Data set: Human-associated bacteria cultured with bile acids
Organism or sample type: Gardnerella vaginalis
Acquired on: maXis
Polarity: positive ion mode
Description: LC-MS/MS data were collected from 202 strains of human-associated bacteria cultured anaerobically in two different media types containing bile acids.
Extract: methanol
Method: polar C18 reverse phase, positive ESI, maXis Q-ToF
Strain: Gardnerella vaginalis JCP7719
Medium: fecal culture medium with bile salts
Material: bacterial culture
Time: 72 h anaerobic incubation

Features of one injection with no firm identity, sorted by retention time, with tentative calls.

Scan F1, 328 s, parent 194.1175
{{190.969, 6}, {186.927, 7}, {162.091, 8} C10H12NO+ (CH4O lost), {136.050, 13}, {135.043, 100} C8H7O2+ (C3H9N lost), {118.921, 6}, {111.969, 7}, {107.049, 52} C7H7O+ (C4H9NO lost), {80.049, 6} C5H6N+, {77.037, 8}}
The ion is C11H16NO2+. This scan alone may not settle the call.

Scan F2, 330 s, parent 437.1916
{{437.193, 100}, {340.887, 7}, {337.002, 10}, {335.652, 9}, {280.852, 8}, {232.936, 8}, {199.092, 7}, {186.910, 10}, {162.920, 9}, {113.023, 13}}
Best ion formula, uncertain: C24H30NaO6+. This scan alone may not settle the call.

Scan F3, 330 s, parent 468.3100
{{360.843, 16}, {339.886, 9}, {324.117, 9}, {296.164, 9}, {262.922, 17}, {185.073, 27}, {184.076, 100} C12H10NO+, {128.953, 12}, {120.085, 10}, {86.096, 32} C5H12N+}
Best ion formula, uncertain: C22H47NO7P+. Class: Glycerophospholipids.

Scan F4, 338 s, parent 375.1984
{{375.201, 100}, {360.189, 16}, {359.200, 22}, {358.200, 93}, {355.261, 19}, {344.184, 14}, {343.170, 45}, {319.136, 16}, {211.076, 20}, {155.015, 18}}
Losses from the precursor: C4H8 to 319.136.

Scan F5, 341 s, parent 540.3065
{{483.235, 15}, {482.229, 13} C22H38NNaO7P+ (C4H10 lost), {481.230, 100} C23H39NaO7P+ (C3H9N lost), {368.811, 13}, {335.265, 12}, {328.949, 12}, {200.954, 20}, {148.959, 13}, {146.980, 32}, {91.053, 14} C7H7+}
A weak lead: LPC 18:3, C26H48NO7P, [M+Na]+.

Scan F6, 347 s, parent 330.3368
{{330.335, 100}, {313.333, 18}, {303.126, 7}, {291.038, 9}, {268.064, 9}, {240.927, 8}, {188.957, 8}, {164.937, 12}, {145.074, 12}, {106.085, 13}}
The ion is C20H44NO2+.

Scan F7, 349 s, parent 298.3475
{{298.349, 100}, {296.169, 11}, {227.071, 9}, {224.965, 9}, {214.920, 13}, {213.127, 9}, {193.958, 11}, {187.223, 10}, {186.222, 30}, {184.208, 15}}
Best ion formula, uncertain: C20H44N+.

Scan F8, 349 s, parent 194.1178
{{178.156, 6}, {146.061, 7}, {141.987, 6}, {141.089, 7}, {135.045, 100} C8H7O2+ (C3H9N lost), {108.896, 5}, {108.053, 18}, {108.029, 7}, {107.049, 45} C7H7O+ (C4H9NO lost), {84.937, 5}}
The ion is C11H16NO2+. This scan alone may not settle the call.

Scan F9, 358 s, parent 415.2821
{{415.282, 100} precursor, {413.236, 8}, {358.287, 4}, {357.282, 10}, {261.184, 3} C17H25O2+, {247.173, 4}, {149.133, 4} C11H17+, {147.118, 4} C11H15+, {135.117, 4} C10H15+, {109.101, 3} C8H13+}
The ion is C24H40NaO4+. Class: Steroids and steroid derivatives.

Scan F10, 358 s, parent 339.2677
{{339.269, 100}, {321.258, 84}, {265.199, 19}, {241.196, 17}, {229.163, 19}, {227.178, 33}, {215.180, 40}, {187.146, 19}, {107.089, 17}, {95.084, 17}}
Best ion formula, uncertain: C24H35O+.

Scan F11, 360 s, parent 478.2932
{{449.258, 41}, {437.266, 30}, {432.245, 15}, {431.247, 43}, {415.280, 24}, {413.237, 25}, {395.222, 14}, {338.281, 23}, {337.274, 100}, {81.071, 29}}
The ion is C23H45NO7P+.

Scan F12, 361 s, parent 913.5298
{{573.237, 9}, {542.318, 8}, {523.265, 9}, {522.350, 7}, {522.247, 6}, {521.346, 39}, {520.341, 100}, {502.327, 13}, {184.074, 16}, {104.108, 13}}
Fragments with one fitting formula: 104.108 C5H14NO+.

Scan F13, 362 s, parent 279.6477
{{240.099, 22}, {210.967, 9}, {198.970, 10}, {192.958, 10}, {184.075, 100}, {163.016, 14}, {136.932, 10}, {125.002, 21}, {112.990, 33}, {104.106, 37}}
Unassigned.

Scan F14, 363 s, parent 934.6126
{{544.326, 7}, {543.325, 28}, {542.324, 100}, {485.251, 4}, {484.255, 6}, {483.251, 31}, {104.107, 27} C5H14NO+}
Best ion formula, uncertain: C50H90NNaO11P+. Another ion of the same compound would help confirm this.

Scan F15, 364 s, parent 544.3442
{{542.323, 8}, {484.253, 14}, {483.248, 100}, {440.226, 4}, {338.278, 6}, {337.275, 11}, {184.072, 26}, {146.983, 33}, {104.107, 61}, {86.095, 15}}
The ion is C28H51NO7P+. Some main peaks are unassigned, so the spectrum may be mixed.

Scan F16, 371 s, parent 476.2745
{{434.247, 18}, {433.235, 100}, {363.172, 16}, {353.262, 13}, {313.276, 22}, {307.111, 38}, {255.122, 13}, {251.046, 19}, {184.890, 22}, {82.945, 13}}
A weak lead: LPE 16:0, C21H44NO7P, [M+Na]+.

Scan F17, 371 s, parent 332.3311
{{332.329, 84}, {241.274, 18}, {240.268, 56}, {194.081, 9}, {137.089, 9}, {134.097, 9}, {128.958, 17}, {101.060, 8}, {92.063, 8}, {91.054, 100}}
Ranked ion formulas (unconfirmed): C23H42N+ 0.70. Assuming C23H42N+: assigned ions: 240.268 C16H34N+, 134.097 C9H12N+, 91.054 C7H7+.

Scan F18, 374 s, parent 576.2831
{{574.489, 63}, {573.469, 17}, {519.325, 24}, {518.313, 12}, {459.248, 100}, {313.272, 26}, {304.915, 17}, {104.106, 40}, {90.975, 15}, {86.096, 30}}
Fragments with one fitting formula: 104.106 C5H14NO+, 86.096 C5H12N+.

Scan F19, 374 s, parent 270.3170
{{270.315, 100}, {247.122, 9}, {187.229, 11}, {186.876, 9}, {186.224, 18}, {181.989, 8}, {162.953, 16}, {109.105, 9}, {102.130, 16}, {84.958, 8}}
The ion is C18H40N+. This scan alone may not settle the call.

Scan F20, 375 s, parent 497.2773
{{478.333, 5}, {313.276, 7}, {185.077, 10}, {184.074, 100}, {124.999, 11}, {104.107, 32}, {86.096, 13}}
Fragments with one fitting formula: 104.107 C5H14NO+, 86.096 C5H12N+.

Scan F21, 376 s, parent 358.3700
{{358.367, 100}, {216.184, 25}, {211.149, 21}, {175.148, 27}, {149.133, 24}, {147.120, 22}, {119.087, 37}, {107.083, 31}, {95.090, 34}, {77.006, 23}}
Best ion formula, uncertain: C22H48NO2+. This scan alone may not settle the call. Some main peaks are unassigned, so the spectrum may be mixed.

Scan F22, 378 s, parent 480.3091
{{478.382, 10}, {437.264, 21} C21H42O7P+ (C2H5N lost), {340.301, 33}, {339.291, 100} C21H39O3+, {318.213, 12}, {308.293, 15} C20H38NO+, {200.929, 9}, {127.148, 9} C9H19+, {111.086, 11}, {95.086, 24} C7H11+}
Likely the lipid LPE 18:1 (C23H46NO7P, [M+H]+).

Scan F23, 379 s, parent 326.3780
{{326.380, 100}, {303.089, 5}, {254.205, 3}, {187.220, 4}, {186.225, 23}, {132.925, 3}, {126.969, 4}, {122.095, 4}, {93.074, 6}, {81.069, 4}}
Best ion formula, uncertain: C22H48N+.

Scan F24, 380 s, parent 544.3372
{{487.270, 11}, {486.263, 36}, {485.264, 100} C23H43NaO7P+ (C3H9N lost), {342.209, 9}, {341.211, 18}, {340.291, 18}, {339.289, 34} C21H39O3+, {146.981, 25}, {104.108, 61} C5H14NO+, {86.098, 19}}
Likely formula C26H52NO7P ([M+Na]+, ion C26H52NNaO7P+). Class: Glycerophospholipids.

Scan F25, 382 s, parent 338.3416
{{156.139, 31} C9H18NO+, {135.117, 34} C10H15+, {111.080, 37} C7H11O+, {107.085, 41} C8H11+, {100.076, 49} C5H10NO+, {97.102, 35}, {97.064, 41} C6H9O+, {95.087, 40}, {83.085, 100} C6H11+, {79.054, 29} C6H7+}
Likely formula C22H43NO ([M+H]+, ion C22H44NO+). Class: Fatty Acyls.

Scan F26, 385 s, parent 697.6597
{{662.348, 5}, {599.122, 5}, {362.332, 6}, {361.327, 24}, {360.323, 100} C22H43NNaO+, {226.953, 17}, {218.916, 9}, {205.199, 4}, {187.040, 5}, {140.070, 5} C7H10NO2+}
The ion is C44H86N2NaO2+. This scan alone may not settle the call.

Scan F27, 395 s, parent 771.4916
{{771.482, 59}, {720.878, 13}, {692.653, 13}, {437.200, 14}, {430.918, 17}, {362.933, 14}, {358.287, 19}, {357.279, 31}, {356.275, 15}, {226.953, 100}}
Best ion formula, uncertain: C40H72N2O10P+. This scan alone may not settle the call. Some main peaks are unassigned, so the spectrum may be mixed.

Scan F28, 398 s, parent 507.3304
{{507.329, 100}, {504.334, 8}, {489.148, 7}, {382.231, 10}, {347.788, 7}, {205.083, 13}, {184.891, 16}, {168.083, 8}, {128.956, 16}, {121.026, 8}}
Best ion formula, uncertain: C29H47O7+. This scan alone may not settle the call.

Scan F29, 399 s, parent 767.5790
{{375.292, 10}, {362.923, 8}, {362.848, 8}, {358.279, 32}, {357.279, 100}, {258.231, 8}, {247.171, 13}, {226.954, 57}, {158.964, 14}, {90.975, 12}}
The ion is C48H79O7+. This scan alone may not settle the call. Some main peaks are unassigned, so the spectrum may be mixed.

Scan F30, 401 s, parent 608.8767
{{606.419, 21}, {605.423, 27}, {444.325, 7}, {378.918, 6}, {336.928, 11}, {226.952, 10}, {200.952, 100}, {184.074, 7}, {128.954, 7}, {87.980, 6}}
Reads as inorganic or metal-containing ion. This scan alone may not settle the call.

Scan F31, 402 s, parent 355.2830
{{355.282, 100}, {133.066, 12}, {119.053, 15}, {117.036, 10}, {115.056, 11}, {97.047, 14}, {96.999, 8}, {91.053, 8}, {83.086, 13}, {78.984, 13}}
Best ion formula, uncertain: C21H39O4+. This scan alone may not settle the call.

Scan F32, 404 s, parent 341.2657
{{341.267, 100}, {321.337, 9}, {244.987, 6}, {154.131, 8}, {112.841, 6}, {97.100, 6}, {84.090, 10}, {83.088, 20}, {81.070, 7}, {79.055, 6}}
Fragments with one fitting formula: 81.070 C6H9+, 79.055 C6H7+.

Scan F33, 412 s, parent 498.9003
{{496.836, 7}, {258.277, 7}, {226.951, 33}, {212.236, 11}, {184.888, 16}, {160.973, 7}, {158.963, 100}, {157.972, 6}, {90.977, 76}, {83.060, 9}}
Reads as inorganic or metal-containing ion.

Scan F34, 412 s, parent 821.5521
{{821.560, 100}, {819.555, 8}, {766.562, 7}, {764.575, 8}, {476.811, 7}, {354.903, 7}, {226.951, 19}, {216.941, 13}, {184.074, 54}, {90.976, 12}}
Unassigned.
